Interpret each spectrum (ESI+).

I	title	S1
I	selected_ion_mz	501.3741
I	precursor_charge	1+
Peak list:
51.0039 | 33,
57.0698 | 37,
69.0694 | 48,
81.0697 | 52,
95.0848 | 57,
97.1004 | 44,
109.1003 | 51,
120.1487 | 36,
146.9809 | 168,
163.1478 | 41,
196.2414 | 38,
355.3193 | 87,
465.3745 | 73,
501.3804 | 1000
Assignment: Likely siloxane background ion. This scan alone may not settle the call. Retention 13.9 min.

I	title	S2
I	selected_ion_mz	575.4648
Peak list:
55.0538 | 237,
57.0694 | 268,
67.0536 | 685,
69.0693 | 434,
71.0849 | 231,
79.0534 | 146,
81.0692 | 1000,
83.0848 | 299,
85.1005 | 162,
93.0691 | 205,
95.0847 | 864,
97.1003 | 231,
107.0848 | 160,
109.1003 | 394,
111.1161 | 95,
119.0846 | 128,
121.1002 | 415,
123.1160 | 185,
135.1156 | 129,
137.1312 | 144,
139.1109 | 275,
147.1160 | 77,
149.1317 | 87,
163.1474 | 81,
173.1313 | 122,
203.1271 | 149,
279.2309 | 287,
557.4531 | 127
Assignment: Precursor loses H2O to 557.4531. Best ion formula, uncertain: C36H63O5+. Retention 13.9 min.

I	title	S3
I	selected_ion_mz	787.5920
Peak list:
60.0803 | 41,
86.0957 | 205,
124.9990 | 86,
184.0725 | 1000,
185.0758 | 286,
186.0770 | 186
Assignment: Best ion formula, uncertain: C43H84N2O8P+. Another ion of the same compound would help confirm this. Retention 14.0 min.

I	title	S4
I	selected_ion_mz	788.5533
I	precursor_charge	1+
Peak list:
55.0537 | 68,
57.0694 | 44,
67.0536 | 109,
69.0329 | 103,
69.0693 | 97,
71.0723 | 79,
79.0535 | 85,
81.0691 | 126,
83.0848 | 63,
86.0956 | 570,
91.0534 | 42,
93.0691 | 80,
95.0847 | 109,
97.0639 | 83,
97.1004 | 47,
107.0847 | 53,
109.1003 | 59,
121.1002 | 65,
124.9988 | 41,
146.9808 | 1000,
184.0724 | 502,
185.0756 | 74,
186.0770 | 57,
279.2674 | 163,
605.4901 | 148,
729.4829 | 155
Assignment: Probably PC O-36:5, C44H80NO7P, as [M+Na]+. Retention 14.0 min.

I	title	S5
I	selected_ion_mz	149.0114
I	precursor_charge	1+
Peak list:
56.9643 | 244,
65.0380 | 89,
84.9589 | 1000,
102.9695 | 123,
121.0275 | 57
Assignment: Probably not a sample metabolite as such: calcium adduct ion, CaC3H9O4+. This scan alone may not settle the call. Retention 14.0 min.

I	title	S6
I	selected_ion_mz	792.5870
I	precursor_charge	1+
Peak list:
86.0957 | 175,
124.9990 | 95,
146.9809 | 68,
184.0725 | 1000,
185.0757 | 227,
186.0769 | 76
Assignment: Probably PC O-38:6, C46H82NO7P, as [M+H]+. Retention 14.0 min.

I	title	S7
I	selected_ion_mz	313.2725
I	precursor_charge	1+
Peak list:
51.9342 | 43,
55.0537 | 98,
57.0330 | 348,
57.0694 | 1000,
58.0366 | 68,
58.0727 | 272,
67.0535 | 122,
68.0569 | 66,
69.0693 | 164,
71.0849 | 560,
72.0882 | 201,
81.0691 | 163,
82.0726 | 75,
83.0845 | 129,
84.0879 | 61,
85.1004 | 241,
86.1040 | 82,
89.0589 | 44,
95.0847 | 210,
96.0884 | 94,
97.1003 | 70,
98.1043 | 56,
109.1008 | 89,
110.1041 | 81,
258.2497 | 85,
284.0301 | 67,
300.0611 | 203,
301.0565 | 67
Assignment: Tentatively the lipid MG 16:0 (C19H38O4, [M+H-H2O]+). Retention 14.0 min.

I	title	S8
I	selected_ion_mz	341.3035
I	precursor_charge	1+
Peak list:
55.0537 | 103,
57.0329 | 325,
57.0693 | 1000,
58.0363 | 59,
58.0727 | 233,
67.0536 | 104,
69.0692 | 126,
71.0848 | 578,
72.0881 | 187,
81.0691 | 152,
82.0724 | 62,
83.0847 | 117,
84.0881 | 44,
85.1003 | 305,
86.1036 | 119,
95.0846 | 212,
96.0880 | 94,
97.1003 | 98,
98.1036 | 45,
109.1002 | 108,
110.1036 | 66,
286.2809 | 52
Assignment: Probably MG 18:0, C21H42O4, as [M+H-H2O]+. Retention 14.0 min.

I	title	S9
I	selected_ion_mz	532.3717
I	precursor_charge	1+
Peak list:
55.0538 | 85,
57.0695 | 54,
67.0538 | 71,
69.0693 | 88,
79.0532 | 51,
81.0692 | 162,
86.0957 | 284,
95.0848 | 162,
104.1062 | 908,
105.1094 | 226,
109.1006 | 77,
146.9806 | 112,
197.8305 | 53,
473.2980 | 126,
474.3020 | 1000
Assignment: Precursor loses C3H9N to 473.2980. Composition C26H56NNaO6P+; not identified further. Class: Glycerophospholipids. Retention 14.0 min.

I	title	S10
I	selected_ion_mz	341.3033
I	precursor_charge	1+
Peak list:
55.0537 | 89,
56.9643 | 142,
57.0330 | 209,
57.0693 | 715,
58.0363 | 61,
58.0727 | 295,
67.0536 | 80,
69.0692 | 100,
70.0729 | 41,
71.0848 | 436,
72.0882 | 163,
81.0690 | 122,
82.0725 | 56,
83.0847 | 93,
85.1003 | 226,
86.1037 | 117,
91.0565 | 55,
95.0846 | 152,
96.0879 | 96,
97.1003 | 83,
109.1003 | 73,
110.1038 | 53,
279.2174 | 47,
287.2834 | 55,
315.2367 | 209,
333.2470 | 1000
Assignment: Composition C21H41O3+; not identified further. Retention 14.1 min.

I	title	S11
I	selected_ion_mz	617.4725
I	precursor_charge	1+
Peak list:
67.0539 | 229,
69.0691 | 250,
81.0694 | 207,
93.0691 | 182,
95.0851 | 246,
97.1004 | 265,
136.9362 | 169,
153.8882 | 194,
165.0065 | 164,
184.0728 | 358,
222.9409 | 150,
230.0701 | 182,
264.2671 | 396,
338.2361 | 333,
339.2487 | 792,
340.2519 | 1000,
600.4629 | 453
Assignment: By mass alone: 97.1004 C7H13+, 95.0851 C7H11+, 81.0694 C6H9+, 69.0691 C5H9+, 67.0539 C5H7+. No formula scored well. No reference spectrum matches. Retention 14.1 min.

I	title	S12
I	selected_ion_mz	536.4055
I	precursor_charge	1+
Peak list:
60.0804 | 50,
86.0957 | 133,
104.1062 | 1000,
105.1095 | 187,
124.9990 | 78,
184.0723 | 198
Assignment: Probably LPC O-20:1, C28H58NO6P, as [M+H]+. Retention 14.1 min.

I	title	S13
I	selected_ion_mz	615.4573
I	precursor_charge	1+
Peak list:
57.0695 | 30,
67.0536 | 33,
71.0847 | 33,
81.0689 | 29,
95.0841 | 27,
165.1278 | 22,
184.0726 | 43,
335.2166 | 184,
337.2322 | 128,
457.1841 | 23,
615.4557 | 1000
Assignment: Best ion formula, uncertain: C36H64NaO6+. This scan alone may not settle the call. Retention 14.1 min.

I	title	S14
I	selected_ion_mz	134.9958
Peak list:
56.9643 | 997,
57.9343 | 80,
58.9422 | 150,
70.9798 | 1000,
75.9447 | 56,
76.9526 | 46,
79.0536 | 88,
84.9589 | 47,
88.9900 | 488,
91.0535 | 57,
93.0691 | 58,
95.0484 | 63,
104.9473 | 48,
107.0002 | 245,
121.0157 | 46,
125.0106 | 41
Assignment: Probably not a sample metabolite as such: calcium adduct ion, CaC2H7O4+. Retention 14.1 min.

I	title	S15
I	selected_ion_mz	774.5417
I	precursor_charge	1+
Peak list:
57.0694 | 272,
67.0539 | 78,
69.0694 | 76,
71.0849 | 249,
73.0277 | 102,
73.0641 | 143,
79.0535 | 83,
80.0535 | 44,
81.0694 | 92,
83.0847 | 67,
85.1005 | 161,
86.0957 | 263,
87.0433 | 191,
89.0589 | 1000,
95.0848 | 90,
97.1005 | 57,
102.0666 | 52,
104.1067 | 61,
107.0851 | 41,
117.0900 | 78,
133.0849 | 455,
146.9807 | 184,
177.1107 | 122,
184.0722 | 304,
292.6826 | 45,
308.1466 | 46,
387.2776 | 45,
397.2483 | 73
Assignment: Best ion formula, uncertain: C45H77NO7P+. This scan alone may not settle the call. Retention 14.1 min.

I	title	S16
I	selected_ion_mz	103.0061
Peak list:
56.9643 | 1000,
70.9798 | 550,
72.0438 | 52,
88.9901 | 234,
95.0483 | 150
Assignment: Probably not a sample metabolite as such: calcium adduct ion, CaC2H7O2+. Retention 14.1 min.

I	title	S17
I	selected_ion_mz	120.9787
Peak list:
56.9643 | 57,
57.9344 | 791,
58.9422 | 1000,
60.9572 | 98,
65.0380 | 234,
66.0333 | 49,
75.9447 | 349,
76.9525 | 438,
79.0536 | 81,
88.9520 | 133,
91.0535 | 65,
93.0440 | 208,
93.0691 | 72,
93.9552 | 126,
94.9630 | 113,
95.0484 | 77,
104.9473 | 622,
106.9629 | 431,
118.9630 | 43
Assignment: Likely inorganic or metal-containing ion. Retention 14.1 min.

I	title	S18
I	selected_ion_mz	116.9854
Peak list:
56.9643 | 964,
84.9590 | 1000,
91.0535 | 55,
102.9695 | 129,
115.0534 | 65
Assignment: Likely inorganic or metal-containing ion. Retention 14.2 min.

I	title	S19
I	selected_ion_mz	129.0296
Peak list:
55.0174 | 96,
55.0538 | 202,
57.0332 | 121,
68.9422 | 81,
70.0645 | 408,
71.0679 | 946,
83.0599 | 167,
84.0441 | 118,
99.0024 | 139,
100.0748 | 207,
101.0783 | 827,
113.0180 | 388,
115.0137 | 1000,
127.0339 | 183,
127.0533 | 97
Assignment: Probably not a sample metabolite as such: magnesium adduct ion, MgC6H5N2+. Retention 14.2 min.

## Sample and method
Sample origin: Homo sapiens
Mass spectrometer: Orbitrap Fusion Lumos
Sample metadata: group: suite 1 material B; material: plasma (NIST RM 8231 suite); method: C18 HSS T3, positive mode; extract: cold ethanol protein precipitation
Data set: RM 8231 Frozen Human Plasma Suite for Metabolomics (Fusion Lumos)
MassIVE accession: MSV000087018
